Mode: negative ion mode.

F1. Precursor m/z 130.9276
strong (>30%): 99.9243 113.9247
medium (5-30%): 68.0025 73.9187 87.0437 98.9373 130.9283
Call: Reads as inorganic or metal-containing ion. Estimated probability 0.80. Observed at 325 s. CE 21.5.

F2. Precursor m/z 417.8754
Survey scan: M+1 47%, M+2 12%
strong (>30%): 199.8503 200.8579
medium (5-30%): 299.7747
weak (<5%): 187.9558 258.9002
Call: Reads as inorganic or metal-containing ion. Estimated probability 0.80. Observed at 325 s. CE 21.5.

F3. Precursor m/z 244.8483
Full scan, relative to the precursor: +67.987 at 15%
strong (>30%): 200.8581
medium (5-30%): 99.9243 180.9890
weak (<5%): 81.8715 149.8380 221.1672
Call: Reads as inorganic or metal-containing ion. A better scan would help confirm this. Estimated probability 0.78. Observed at 328 s. CE 21.5.

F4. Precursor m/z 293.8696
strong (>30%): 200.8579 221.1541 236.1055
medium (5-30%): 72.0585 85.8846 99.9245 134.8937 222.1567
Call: Reads as inorganic or metal-containing ion. Estimated probability 0.80. Observed at 328 s. CE 21.5.

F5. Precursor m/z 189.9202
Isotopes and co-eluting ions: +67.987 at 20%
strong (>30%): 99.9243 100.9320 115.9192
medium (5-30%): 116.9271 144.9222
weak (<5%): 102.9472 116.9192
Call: Reads as inorganic or metal-containing ion. Estimated probability 0.80. Observed at 328 s. CE 21.5.

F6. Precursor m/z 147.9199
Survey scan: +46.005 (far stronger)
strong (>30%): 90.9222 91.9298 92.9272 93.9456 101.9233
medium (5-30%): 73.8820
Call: Reads as inorganic or metal-containing ion. Estimated probability 0.80. Observed at 329 s. CE 21.5.

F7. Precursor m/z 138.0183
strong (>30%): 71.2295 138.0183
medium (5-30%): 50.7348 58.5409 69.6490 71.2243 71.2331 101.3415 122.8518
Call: Reads as inorganic or metal-containing ion. A better scan would help confirm this. Estimated probability 0.78. Observed at 329 s. CE 21.5.

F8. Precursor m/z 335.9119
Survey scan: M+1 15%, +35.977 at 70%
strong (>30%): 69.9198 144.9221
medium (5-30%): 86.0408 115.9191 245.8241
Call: Reads as inorganic or metal-containing ion. Estimated probability 0.80. Observed at 331 s. CE 21.5.

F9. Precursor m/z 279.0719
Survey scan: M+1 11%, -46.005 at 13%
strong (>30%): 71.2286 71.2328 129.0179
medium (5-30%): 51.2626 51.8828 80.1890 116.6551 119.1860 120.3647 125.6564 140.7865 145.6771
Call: The ion is C10H15O9-. A better scan would help confirm this. Some main peaks are unassigned, so the spectrum may be mixed. Observed at 331 s. CE 21.5.

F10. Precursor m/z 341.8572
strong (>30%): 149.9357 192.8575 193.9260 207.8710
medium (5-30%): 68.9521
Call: Reads as inorganic or metal-containing ion. Estimated probability 0.80. Observed at 332 s. CE 21.5.

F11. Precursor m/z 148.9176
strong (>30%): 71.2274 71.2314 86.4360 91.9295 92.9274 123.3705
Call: Reads as inorganic or metal-containing ion. A better scan would help confirm this. Estimated probability 0.78. The spectrum may be mixed. Observed at 333 s. CE 21.5.

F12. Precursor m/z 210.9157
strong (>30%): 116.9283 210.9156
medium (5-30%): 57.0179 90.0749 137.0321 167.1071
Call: Reads as inorganic or metal-containing ion. A better scan would help confirm this. Estimated probability 0.78. Observed at 333 s. CE 21.5.

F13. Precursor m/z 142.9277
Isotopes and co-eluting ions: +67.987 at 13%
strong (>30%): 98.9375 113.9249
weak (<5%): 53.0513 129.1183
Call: Reads as inorganic or metal-containing ion. Estimated probability 0.65. Observed at 334 s. CE 21.5.

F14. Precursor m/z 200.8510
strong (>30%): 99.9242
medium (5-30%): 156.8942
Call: Reads as inorganic or metal-containing ion. A better scan would help confirm this. Estimated probability 0.78. The spectrum may be mixed. Observed at 334 s. CE 21.5.

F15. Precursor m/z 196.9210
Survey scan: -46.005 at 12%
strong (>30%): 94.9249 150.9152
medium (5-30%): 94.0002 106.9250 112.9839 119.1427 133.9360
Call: Reads as inorganic or metal-containing ion. A better scan would help confirm this. Estimated probability 0.78. Observed at 335 s. CE 21.5.

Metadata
Organism: Solanum lycopersicum
Instrument: Thermo Q Exactive Plus Orbitrap
Study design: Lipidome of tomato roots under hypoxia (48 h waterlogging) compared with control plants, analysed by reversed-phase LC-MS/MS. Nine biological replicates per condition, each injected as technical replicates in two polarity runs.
Sample: material: roots; method: C30 reversed phase, negative mode; extract: isopropanol/chloroform/methanol lipid extraction; strain: Moneymaker; treatment: hypoxia (48 h waterlogging)
Project: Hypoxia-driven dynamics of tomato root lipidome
